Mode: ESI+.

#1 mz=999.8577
m/z 941.802 intensité 999 [C56H109O10+]
m/z 999.843 intensité 328
m/z 184.074 intensité 136
m/z 685.565 intensité 60 [C40H77O8+]
Tentative composition C58H115N2O10+. Confidence 0.68. RT = 553 s

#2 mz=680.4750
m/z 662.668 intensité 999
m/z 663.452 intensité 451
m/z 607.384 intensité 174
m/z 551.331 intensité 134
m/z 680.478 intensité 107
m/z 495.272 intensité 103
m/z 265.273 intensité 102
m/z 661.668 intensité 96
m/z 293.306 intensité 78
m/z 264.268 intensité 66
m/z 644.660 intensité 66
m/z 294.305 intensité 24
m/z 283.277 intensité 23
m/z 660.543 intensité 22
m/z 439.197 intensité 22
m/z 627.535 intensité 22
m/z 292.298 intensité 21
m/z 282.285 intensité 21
Tentative composition C42H67NO4P+. RT = 554 s

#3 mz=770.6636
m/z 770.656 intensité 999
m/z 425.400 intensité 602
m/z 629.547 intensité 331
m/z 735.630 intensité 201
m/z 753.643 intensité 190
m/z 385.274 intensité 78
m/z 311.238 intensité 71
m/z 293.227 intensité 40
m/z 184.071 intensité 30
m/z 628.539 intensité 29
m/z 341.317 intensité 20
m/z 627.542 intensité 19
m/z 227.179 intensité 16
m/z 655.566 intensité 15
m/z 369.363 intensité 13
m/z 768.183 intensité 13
Precursor loses NH3 to 753.643, H2O + NH3 to 735.630. RT = 557 s

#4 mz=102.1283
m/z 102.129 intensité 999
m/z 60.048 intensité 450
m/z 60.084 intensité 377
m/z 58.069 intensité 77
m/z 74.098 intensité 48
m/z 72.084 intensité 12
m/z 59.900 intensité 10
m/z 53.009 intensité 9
Tentative composition C6H16N+. RT = 559 s

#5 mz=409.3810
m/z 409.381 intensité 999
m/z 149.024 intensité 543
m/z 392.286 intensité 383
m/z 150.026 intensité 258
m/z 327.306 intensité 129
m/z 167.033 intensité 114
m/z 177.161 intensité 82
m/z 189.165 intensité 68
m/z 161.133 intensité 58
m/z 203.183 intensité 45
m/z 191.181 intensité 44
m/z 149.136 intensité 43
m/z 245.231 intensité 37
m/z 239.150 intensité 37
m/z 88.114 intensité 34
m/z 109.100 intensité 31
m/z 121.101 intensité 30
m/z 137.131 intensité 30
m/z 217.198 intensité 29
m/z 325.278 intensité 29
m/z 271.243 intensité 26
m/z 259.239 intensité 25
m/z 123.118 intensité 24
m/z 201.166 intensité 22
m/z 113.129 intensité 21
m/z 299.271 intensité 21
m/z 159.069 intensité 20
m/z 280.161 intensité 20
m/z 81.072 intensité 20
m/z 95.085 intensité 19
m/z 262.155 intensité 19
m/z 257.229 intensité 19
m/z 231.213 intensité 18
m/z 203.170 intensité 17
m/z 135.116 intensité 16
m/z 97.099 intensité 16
Tentative composition C30H49+. A better scan would help confirm this. Some main peaks are unassigned, so the spectrum may be mixed. RT = 570 s

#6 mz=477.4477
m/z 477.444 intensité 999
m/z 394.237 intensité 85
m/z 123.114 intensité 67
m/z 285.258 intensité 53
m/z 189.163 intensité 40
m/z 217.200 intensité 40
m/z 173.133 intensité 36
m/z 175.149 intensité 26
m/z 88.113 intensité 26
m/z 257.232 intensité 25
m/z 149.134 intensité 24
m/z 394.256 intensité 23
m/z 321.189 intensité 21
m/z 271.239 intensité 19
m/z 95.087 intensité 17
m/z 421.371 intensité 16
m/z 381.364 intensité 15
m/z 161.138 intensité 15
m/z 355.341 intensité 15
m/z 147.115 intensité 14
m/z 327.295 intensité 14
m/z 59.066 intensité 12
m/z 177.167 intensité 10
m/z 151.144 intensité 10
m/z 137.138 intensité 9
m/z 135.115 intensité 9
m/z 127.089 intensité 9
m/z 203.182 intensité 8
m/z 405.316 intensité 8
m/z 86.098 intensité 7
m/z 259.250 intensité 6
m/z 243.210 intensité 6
By mass alone: 173.133 C13H17+, 95.087 C7H11+, 88.113 C5H14N+. RT = 570 s

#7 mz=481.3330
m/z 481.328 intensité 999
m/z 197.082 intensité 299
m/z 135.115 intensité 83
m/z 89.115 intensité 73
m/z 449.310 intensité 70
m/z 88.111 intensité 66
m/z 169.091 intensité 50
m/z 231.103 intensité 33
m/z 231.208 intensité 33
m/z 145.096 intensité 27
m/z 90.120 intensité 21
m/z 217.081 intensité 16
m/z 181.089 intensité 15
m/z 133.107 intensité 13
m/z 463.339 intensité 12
Precursor loses CH4O to 449.310. By mass alone: 88.111 C5H14N+. RT = 570 s

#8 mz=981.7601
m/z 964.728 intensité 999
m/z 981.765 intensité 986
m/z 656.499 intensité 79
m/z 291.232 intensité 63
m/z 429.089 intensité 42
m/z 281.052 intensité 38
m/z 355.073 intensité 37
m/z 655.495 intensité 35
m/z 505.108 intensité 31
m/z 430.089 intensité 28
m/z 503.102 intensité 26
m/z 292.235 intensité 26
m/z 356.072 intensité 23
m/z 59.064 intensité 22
Tentative composition C63H101N2O6+. Another ion of the same compound would help confirm this. RT = 579 s

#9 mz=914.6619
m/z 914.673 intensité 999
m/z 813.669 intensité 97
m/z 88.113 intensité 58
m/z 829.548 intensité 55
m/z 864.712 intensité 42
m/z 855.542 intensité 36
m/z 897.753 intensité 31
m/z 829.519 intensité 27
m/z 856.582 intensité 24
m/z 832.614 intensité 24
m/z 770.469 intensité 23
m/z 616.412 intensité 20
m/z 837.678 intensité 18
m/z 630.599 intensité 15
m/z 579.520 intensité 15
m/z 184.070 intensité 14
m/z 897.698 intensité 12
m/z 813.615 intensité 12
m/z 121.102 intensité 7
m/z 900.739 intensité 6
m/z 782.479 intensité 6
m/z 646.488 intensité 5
Tentative composition C54H93NO8P+. RT = 591 s

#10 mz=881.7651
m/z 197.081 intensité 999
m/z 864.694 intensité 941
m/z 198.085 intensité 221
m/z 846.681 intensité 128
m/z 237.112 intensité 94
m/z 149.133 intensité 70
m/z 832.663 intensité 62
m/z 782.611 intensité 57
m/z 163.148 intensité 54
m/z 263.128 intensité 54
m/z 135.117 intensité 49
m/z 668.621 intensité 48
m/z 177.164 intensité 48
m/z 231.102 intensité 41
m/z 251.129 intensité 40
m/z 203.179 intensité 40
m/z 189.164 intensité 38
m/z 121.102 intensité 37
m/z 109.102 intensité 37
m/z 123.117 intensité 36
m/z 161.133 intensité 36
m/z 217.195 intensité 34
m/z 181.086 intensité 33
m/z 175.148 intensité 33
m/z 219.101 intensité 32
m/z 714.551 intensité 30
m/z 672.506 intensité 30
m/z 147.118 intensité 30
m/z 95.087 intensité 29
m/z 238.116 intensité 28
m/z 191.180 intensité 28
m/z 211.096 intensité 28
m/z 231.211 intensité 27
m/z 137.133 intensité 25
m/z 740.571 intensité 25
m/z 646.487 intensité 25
By mass alone: 163.148 C12H19+, 149.133 C11H17+. RT = 593 s

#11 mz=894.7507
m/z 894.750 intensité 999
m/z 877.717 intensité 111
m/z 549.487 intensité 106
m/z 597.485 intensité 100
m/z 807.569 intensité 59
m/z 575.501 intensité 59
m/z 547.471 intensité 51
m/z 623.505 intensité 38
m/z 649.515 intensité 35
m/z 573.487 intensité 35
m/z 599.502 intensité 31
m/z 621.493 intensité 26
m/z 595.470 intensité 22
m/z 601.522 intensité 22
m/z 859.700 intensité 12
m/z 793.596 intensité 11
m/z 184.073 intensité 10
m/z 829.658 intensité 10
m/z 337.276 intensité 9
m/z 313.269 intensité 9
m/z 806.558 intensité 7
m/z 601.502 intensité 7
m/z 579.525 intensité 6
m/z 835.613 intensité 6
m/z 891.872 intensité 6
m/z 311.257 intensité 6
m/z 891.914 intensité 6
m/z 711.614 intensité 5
The ion is C57H100NO6+. RT = 593 s

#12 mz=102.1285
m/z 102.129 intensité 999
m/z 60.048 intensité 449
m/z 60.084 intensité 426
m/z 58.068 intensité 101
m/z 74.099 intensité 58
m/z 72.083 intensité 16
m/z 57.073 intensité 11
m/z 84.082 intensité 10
Tentative composition C6H16N+. RT = 595 s

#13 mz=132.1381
m/z 132.138 intensité 999 [C7H18NO+ (precursor)]
m/z 86.098 intensité 917 [C5H12N+]
m/z 58.068 intensité 121
m/z 114.128 intensité 70 [C7H16N+]
m/z 115.134 intensité 50
m/z 90.091 intensité 43 [C4H12NO+]
m/z 72.084 intensité 39
m/z 100.112 intensité 35
m/z 74.062 intensité 33
C7H18NO+; most likely C7H17NO as [M+H]+. No structure assigned. Class: Organonitrogen compounds. Confidence 0.78. RT = 595 s.
Chance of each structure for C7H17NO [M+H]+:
N-methyl-N-propylpropan-1-amine oxide, CCC[N+](C)([O-])CCC (in silico), p=0.13
something else, p=0.87

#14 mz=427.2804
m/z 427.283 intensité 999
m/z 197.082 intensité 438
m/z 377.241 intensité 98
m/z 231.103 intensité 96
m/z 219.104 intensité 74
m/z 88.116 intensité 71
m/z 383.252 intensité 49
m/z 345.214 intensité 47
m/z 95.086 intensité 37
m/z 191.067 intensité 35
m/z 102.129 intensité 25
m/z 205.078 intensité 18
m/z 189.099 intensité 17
By mass alone: 102.129 C6H16N+, 95.086 C7H11+. RT = 597 s

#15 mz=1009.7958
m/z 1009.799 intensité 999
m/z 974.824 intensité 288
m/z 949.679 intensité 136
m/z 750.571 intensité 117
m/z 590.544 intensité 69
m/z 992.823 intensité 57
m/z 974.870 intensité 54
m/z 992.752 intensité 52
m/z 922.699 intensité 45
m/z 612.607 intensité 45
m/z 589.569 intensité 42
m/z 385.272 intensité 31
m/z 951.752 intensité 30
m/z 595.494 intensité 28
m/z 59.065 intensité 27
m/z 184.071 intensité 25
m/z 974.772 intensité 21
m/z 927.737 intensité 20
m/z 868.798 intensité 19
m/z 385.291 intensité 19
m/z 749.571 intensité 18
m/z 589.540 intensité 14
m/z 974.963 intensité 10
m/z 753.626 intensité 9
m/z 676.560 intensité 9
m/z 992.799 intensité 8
Tentative composition C65H105N2O6+. Another ion of the same compound would help confirm this. RT = 599 s

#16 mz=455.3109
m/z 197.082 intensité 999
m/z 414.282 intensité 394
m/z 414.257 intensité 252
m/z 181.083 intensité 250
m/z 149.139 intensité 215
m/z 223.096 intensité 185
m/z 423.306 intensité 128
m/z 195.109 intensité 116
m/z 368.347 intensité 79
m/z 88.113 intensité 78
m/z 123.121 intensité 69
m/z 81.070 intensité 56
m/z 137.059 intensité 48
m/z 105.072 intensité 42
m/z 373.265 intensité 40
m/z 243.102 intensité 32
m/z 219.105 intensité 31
By mass alone: 88.113 C5H14N+, 81.070 C6H9+. RT = 600 s

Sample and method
Sample origin: Mus musculus
This injection: health: control; material: kidney; enos background: +/+; genotype: db/m
Study: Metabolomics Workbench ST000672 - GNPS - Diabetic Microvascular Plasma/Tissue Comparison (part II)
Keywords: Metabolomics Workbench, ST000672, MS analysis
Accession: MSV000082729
